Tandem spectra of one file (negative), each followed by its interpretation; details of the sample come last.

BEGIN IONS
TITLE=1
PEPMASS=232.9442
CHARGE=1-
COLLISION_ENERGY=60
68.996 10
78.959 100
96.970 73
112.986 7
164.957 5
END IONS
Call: Likely inorganic or metal-containing ion. Eluted at 14.2 min.

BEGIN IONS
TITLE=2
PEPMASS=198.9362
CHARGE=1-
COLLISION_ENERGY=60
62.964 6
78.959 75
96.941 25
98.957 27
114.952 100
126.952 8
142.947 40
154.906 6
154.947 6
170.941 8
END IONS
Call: Likely inorganic or metal-containing ion. Eluted at 14.3 min.

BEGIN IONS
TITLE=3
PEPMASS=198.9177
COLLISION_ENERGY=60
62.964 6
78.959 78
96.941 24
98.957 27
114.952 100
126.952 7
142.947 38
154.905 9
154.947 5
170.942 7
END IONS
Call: Likely inorganic or metal-containing ion. The spectrum may be mixed. Eluted at 14.3 min.

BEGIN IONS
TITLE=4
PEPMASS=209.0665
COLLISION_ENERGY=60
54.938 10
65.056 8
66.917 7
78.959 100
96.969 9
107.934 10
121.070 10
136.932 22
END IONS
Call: The ion is C7H13O7-. A better scan would help confirm this. Much of the strong signal is not assigned to this ion. Eluted at 14.3 min.

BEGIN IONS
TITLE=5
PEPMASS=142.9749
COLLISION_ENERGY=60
71.014 8
75.009 5
78.959 100 O3P- loss of CH2O2 + H2O
85.029 5
96.970 46 H2O4P- loss of CH2O2
97.931 4
98.939 15
113.024 4
114.952 11
END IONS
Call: Ion formula probably CH4O6P-. Eluted at 14.3 min.

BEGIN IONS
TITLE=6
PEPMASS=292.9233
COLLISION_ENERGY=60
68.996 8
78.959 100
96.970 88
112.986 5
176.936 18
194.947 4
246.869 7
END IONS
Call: Likely inorganic or metal-containing ion. Eluted at 14.3 min.

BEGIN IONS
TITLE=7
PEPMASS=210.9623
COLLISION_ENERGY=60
68.996 100 CH2NaO2-
78.959 12 O3P-
112.986 45 C2H2NaO4- loss of H3PO4
116.930 3
120.955 4
END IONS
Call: Ion formula probably C2H5NaO8P-. Another ion of the same compound would help confirm this. Eluted at 14.3 min.

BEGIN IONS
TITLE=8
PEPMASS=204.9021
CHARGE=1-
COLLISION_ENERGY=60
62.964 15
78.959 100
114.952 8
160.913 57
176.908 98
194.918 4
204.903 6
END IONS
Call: Likely inorganic or metal-containing ion. Eluted at 14.3 min.

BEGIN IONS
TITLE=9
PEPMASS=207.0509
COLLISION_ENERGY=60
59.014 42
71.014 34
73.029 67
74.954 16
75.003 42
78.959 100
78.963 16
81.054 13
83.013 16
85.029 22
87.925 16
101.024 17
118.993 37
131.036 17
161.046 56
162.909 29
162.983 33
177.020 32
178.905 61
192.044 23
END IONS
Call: The ion is C7H11O7-. Much of the strong signal is not assigned to this ion. Eluted at 14.3 min.

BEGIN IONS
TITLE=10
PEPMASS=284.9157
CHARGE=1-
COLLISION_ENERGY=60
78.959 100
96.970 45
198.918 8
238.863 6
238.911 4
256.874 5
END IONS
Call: Likely inorganic or metal-containing ion. Eluted at 14.3 min.

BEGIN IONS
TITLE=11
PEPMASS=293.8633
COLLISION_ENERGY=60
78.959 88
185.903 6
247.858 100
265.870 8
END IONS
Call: Likely inorganic or metal-containing ion. Eluted at 14.3 min.

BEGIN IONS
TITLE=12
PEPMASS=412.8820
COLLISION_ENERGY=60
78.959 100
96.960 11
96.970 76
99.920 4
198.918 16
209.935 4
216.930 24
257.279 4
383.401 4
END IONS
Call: Likely inorganic or metal-containing ion. Eluted at 14.3 min.

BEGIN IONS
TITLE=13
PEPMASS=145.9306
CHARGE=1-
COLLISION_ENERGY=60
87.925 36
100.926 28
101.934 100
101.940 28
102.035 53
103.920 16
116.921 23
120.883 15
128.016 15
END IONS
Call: Likely inorganic or metal-containing ion. Eluted at 14.3 min.

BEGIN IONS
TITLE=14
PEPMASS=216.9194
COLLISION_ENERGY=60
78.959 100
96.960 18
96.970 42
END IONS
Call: Likely inorganic or metal-containing ion. The spectrum may be mixed. Eluted at 14.3 min.

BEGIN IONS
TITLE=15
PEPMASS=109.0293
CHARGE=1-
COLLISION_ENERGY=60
64.946 2
81.035 4 C5H5O- loss of CO
91.019 3
92.933 2
109.030 100 C6H5O2- precursor
END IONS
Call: Likely Catechol, Oc1ccccc1O (C6H6O2, [M-H]-). Likely class: Phenols. Eluted at 14.3 min.
Candidates for C6H6O2 [M-H]-, with the chance of each: Catechol, Oc1ccccc1O 0.79; 2-Cyclohexene-1,4-dione, O=C1C=CC(=O)CC1 0.08; none of these 0.13

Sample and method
Acquired on: Thermo Q Exactive Orbitrap
Method: negative mode
Run type: pooled QC
This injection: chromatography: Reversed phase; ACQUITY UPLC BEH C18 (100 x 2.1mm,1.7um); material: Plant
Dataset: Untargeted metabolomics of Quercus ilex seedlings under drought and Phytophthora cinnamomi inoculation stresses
